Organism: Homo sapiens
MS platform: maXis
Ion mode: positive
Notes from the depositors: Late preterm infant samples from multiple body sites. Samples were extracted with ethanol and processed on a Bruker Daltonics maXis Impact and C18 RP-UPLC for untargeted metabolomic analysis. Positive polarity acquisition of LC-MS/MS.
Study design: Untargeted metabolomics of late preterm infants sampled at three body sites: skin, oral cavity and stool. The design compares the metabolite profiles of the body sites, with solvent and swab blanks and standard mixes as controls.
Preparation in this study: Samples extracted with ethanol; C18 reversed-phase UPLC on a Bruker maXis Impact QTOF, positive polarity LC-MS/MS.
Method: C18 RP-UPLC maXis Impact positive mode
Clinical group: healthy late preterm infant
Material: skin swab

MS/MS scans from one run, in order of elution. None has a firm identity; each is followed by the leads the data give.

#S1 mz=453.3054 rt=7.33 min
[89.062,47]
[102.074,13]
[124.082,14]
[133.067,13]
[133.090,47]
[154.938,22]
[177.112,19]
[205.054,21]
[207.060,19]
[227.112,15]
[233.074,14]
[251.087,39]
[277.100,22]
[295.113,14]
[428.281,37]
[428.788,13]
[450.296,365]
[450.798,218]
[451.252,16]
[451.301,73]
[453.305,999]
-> Tentative composition C22H45O9+. This spectrum alone may not be enough to confirm it.

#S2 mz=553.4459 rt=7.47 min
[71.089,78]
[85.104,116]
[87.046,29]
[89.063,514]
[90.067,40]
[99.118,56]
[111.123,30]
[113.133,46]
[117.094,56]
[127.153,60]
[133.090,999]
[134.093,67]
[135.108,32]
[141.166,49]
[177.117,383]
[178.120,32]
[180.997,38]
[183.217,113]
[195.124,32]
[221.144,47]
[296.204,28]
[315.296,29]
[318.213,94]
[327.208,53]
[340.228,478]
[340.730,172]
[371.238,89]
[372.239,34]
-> Tentative composition C28H61N2O8+. Another ion of the same compound would help confirm this. Some main peaks are unassigned, so the spectrum may be mixed.

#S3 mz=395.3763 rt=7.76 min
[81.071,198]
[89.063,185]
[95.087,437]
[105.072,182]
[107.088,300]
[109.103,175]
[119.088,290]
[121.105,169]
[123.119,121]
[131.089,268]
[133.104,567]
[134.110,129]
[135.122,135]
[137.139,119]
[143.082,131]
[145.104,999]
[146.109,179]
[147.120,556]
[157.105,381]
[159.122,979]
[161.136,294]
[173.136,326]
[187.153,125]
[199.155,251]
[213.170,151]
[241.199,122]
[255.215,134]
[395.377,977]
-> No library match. Formula: undetermined. Small ions: 109.103 C8H13+, 95.087 C7H11+, 81.071 C6H9+.

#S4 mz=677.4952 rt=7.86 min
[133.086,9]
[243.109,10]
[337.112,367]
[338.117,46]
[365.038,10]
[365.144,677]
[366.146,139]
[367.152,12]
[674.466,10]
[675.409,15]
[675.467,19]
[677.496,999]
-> Tentative composition C38H70NaO8+. Another ion of the same compound would help confirm this.

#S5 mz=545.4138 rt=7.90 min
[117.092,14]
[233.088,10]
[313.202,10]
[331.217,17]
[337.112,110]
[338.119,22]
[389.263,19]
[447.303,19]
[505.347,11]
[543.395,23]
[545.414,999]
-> Tentative composition C32H58NaO5+. Another ion of the same compound would help confirm this.

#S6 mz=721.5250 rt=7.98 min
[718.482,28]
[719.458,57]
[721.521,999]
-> Tentative composition C40H74NaO9+. Another ion of the same compound would help confirm this.

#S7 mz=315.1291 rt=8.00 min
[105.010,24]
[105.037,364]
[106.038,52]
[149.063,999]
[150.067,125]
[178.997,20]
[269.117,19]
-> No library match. Candidate ion formulas, none certain: C16H19N4OS+ (score 0.14, explains 89%).

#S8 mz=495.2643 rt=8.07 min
[89.059,82]
[233.038,68]
[269.144,70]
[329.091,72] [C18H18O4P+ (loss of C12H22)]
[365.202,241]
[366.208,87]
[367.154,58]
[383.141,62] [C22H24O4P+ (loss of C8H16)]
[385.154,384] [C22H26O4P+ (loss of C8H14)]
[386.157,68]
[393.201,64]
[439.207,62] [C26H32O4P+ (loss of C4H8)]
[441.219,999] [C26H34O4P+ (loss of C4H6)]
[442.226,145]
[493.345,155]
[495.270,339] [C30H40O4P+ precursor]
-> Likely formula C30H39O4P ([M+H]+, ion C30H40O4P+). A better scan would help confirm this.
Structure candidates for C30H39O4P [M+H]+, most likely first: 33% tris(4-tert-butylphenyl) phosphate, CC(C)(C)c1ccc(OP(=O)(Oc2ccc(C(C)(C)C)cc2)Oc2ccc(C(C)(C)C)cc2)cc1; 10% tris[4-(2-methylpropyl)phenyl] phosphate, CC(C)Cc1ccc(OP(=O)(Oc2ccc(CC(C)C)cc2)Oc2ccc(CC(C)C)cc2)cc1; 57% not listed

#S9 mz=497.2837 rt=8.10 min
[89.062,57]
[233.079,64] [C13H13O4+]
[309.140,70] [C14H21N4O2S+ (loss of C10H20O3)]
[365.203,316]
[366.200,77]
[385.155,166] [C16H25N4O5S+ (loss of C8H16)]
[393.195,156] [C19H29N4O3S+ (loss of C5H12O2)]
[439.198,91] [C20H31N4O5S+ (loss of C4H10)]
[441.221,469] [C20H33N4O5S+ (loss of C4H8)]
[442.225,149]
[494.569,77]
[495.265,461]
[495.343,88]
[495.583,68]
[497.286,999] [C24H41N4O5S+ precursor]
-> Likely formula C24H40N4O5S ([M+H]+, ion C24H41N4O5S+). A better scan would help confirm this.
Structure candidates for C24H40N4O5S [M+H]+, most likely first: 35% Cc1c(C)c(S(=O)(=O)NC(N)=NCCCC(N)C(=O)OC(C)(C)C)c(C)c2c1OC(C)(C)CC2; 4% Cc1c(C)c(S(=O)(=O)NC(N)=NCCCCNC(=O)OC(C)(C)C)c(C)c2c1OC(C)(C)CC2; 61% not listed

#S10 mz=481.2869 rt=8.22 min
[261.112,48]
[425.225,91] [C28H29N2O2+ (loss of C4H8)]
[481.288,999] [C32H37N2O2+ precursor]
-> Tentative composition C32H37N2O2+. A better scan would help confirm this.
Structure candidates for C32H36N2O2 [M+H]+, most likely first: 6% 4-[4-(4-butoxyanilino)phenyl]-N-(4-butoxyphenyl)aniline, CCCCOc1ccc(Nc2ccc(-c3ccc(Nc4ccc(OCCCC)cc4)cc3)cc2)cc1; 5% CCCCn1c2cc3c(=O)c4c(C)cc(C)cc4n(CCCC)c3cc2c(=O)c2c(C)cc(C)cc21; 3% 2,5,9-tributyl-12H-quinolino[2,3-b]acridine-7,14-dione, CCCCc1ccc2[nH]c3cc4c(=O)c5cc(CCCC)ccc5n(CCCC)c4cc3c(=O)c2c1; 86% not listed

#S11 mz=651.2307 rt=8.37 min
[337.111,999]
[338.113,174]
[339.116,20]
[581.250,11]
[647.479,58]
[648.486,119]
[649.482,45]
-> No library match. Candidate ion formulas, none certain: C31H39O15+ (score 0.25, explains 63%).

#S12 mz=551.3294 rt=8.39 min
[337.108,9]
[338.121,12] [C20H17FNO3+]
[393.195,10]
[421.187,9]
[449.258,75]
[450.262,15]
[451.275,63]
[452.284,9] [C28H38NO4+ (loss of C5H6FN)]
[477.254,112] [C29H34FN2O3+ (loss of C4H10O)]
[478.253,27]
[493.249,11] [C29H34FN2O4+ (loss of C4H10)]
[495.270,37] [C29H36FN2O4+ (loss of C4H8)]
[496.267,9]
[549.314,69]
[551.330,999] [C33H44FN2O4+ precursor]
-> Tentative composition C33H44FN2O4+. A better scan would help confirm this.
Structure candidates for C33H43FN2O4 [M+H]+, most likely first: 27% Cc1nc2c(cc(C3CCC(C)(C)CC3)n2C)c(-c2cc(F)c3c(c2C)CCCO3)c1C(OC(C)(C)C)C(=O)O; 73% not listed

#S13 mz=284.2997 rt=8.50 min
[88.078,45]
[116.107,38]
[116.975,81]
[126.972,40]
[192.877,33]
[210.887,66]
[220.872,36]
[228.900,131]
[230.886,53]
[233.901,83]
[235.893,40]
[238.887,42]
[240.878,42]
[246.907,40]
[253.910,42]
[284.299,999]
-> Likely inorganic or metal-containing ion.

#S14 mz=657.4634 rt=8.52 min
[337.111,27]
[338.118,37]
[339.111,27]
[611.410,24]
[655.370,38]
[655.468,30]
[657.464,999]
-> Tentative composition C34H66NaO10+. A better scan would help confirm this.

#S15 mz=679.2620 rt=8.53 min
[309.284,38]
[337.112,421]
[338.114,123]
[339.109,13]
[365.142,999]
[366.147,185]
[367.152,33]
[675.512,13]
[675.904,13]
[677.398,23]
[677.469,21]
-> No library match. Candidate ion formulas, none certain: C33H43O15+ (score 0.38, explains 79%).
